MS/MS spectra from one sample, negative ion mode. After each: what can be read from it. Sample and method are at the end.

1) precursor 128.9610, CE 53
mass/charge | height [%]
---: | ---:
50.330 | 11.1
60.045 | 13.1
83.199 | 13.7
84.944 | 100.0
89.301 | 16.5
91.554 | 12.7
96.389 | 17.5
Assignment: Likely inorganic or metal-containing ion. A better scan would help confirm this. (p = 0.78) The spectrum may be mixed. tR 1193 s.

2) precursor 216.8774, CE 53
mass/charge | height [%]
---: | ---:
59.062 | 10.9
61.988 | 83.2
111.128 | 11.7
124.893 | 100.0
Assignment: Likely inorganic or metal-containing ion. A better scan would help confirm this. (p = 0.78). tR 1235 s.

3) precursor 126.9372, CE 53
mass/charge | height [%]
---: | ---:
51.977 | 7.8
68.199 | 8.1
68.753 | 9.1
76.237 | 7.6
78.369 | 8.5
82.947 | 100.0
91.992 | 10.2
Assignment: Likely inorganic or metal-containing ion. A better scan would help confirm this. (p = 0.78). tR 1212 s.

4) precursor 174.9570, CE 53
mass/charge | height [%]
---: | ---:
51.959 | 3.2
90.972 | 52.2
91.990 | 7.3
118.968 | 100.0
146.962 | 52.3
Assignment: Reads as calcium adduct ion (CaC3H3O6-). (p = 0.89). tR 1244 s.

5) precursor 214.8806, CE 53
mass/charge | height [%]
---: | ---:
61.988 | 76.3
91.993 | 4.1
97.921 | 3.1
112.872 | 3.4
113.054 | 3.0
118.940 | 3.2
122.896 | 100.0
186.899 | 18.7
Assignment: Likely inorganic or metal-containing ion. (p = 0.80). tR 1222 s.

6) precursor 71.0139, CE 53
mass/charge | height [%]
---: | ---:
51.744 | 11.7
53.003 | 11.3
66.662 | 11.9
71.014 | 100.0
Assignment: Composition C3H3O2-; not identified further. A better scan would help confirm this. tR 1232 s.

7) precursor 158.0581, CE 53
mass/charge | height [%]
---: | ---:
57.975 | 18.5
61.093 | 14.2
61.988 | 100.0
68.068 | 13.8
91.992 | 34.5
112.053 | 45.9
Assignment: Ion formula probably C3H13NO4P-. tR 1206 s.

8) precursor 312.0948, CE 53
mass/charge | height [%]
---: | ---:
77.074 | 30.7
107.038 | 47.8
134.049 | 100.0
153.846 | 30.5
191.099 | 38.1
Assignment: Ion formula probably C11H14N5O6-. (p = 0.52). tR 1228 s.
Structure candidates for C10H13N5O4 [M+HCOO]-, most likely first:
Adenosine, Nc1ncnc2c1ncn2C1OC(CO)C(O)C1O 0.30
something else 0.70
Annotated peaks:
107.038 C6H5NO-•
134.049 C7H6N2O-•

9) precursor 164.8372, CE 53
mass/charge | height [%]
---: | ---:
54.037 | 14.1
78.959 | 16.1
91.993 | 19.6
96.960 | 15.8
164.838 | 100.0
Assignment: Likely inorganic or metal-containing ion. A better scan would help confirm this. (p = 0.78). tR 1205 s.

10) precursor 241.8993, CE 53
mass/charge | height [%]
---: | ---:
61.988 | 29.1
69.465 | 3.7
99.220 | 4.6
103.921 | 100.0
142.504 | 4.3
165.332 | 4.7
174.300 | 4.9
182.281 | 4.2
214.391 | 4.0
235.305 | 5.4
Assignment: Likely inorganic or metal-containing ion. A better scan would help confirm this. (p = 0.78). tR 1199 s.

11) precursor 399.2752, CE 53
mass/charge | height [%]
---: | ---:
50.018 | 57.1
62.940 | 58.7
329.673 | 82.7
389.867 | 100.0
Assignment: Ion formula probably C22H39O6-. Much of the strong signal is not assigned to this ion. tR 1232 s.

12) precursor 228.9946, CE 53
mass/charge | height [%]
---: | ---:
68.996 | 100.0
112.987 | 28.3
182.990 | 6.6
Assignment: Ion formula probably C4H3F6O4-. (p = 0.84). tR 1238 s.
Annotated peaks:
68.996 CF3-
182.990 C3HF6O2-

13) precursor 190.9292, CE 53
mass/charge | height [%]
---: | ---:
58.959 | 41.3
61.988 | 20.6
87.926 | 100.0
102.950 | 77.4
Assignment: Likely inorganic or metal-containing ion. (p = 0.80). tR 1238 s.

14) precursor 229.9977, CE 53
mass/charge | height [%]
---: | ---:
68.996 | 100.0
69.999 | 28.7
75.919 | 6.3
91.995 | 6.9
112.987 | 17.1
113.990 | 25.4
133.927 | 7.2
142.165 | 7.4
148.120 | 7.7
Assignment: Ion formula probably C4H3F6O4-. What was isolated is the M+1 isotope of that ion. (p = 0.81). tR 1213 s.

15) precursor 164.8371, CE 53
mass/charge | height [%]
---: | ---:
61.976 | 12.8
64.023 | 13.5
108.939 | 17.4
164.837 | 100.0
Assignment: Likely inorganic or metal-containing ion. A better scan would help confirm this. (p = 0.78). tR 1228 s.

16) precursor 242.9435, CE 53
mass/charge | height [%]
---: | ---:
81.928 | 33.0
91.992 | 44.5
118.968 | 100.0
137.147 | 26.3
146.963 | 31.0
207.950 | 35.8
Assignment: Likely inorganic or metal-containing ion. (p = 0.80). tR 1219 s.

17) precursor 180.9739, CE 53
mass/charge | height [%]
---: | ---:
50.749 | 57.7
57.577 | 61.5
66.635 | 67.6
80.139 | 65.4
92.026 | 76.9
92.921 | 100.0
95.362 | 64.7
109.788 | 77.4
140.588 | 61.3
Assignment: Likely inorganic or metal-containing ion. A better scan would help confirm this. (p = 0.78). tR 1206 s.

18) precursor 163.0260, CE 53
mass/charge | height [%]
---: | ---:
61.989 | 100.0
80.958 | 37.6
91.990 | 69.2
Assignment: Ion formula probably C6H3N4O2-. The spectrum may be mixed. tR 1232 s.

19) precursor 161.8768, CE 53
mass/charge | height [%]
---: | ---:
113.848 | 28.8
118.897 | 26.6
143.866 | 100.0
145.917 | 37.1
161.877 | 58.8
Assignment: Likely inorganic or metal-containing ion. (p = 0.65). tR 1196 s.

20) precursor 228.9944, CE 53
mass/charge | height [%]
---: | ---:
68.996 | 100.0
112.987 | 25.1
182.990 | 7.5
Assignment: Ion formula probably C4H3F6O4-. (p = 0.84). tR 1215 s.
Annotated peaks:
68.996 CF3-
182.990 C3HF6O2-

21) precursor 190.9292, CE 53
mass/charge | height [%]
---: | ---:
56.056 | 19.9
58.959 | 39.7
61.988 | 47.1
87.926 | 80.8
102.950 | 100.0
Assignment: Likely inorganic or metal-containing ion. (p = 0.65). tR 1212 s.

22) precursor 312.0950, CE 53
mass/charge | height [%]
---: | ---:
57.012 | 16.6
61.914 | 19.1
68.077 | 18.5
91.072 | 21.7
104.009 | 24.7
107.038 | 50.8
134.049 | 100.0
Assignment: [M+HCOO]- of C10H13N5O4; best candidate, uncertain: Adenosine, Nc1ncnc2c1ncn2C1OC(CO)C(O)C1O. A better scan would help confirm this. (p = 0.53). tR 1206 s.
Structure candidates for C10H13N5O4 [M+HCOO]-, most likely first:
Adenosine, Nc1ncnc2c1ncn2C1OC(CO)C(O)C1O 0.53
4-(6-aminopurin-9-yl)-2-(hydroxymethyl)oxolane-3,4-diol, Nc1ncnc2c1ncn2C1(O)COC(CO)C1O 0.05
Nc1ncnc2c1ncn2C(CO)OC(C=O)CO 0.04
2-(hydroxymethyl)-5-(2-imino-1H-purin-9-yl)oxolane-3,4-diol, N=c1nc2c(c[nH]1)ncn2C1OC(CO)C(O)C1O 0.03
something else 0.35
Annotated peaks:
107.038 C6H5NO-•
134.049 C7H6N2O-•

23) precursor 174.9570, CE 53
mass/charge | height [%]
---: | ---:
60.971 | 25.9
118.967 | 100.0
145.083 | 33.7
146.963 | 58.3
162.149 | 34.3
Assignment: Likely inorganic or metal-containing ion. (p = 0.65). tR 1193 s.

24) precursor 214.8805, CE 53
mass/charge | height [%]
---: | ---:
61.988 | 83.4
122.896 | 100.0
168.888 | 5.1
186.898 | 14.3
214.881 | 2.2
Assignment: Likely inorganic or metal-containing ion. (p = 0.80). tR 1199 s.

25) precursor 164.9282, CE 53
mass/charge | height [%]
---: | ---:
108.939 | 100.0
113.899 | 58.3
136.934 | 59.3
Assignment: Likely inorganic or metal-containing ion. A better scan would help confirm this. (p = 0.78) The spectrum may be mixed. tR 1229 s.

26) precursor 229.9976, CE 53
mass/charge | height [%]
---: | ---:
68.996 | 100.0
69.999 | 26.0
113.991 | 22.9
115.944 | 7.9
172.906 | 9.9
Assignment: Ion formula probably C4H3F6O4-. What was isolated is the M+1 isotope of that ion. (p = 0.83). tR 1238 s.

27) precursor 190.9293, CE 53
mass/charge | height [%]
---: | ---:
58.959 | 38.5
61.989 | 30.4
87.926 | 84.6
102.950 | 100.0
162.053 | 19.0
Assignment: Likely inorganic or metal-containing ion. (p = 0.65). tR 1190 s.

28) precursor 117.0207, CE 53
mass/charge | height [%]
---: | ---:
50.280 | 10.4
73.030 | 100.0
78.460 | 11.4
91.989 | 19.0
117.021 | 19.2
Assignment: Ion formula probably C5HN4-. Another ion of the same compound would help confirm this. tR 1235 s.

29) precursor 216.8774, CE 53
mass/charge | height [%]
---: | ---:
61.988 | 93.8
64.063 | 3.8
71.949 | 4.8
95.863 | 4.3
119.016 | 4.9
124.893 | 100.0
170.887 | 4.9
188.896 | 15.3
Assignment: Likely inorganic or metal-containing ion. (p = 0.80). tR 1209 s.

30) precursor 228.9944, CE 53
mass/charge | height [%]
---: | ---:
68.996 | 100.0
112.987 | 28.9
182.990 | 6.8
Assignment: Ion formula probably C4H3F6O4-. (p = 0.84). tR 1193 s.
Annotated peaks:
68.996 CF3-
182.990 C3HF6O2-

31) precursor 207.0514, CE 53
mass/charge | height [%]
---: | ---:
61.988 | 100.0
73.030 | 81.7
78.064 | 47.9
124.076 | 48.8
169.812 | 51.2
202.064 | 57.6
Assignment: Composition C7H11O7-; not identified further. A better scan would help confirm this. Much of the strong signal is not assigned to this ion. tR 1196 s.

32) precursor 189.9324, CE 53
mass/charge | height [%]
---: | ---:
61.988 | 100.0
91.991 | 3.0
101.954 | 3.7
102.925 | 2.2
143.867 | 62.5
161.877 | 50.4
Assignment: Likely inorganic or metal-containing ion. (p = 0.80) The spectrum may be mixed. tR 1219 s.

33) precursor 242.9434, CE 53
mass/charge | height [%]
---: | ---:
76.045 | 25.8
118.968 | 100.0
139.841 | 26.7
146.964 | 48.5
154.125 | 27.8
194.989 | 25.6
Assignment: Likely inorganic or metal-containing ion. A better scan would help confirm this. (p = 0.78). tR 1244 s.

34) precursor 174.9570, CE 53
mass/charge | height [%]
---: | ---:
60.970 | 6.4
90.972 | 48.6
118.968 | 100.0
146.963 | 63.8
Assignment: Reads as calcium adduct ion (CaC3H3O6-). (p = 0.89). tR 1219 s.

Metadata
Species: Mus musculus
Instrument: Thermo Q Exactive Orbitrap
Study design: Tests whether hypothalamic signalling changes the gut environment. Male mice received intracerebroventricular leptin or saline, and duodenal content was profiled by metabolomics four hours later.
Material: duodenum intestinal content
Time: 4 h after injection
Treatment: vehicle (saline)
Run details: treatment group: Vehicle; chromatography: HILIC; Merck SeQuant ZIC-HILIC (150 x 2.1 mm, 5 µm)
Project: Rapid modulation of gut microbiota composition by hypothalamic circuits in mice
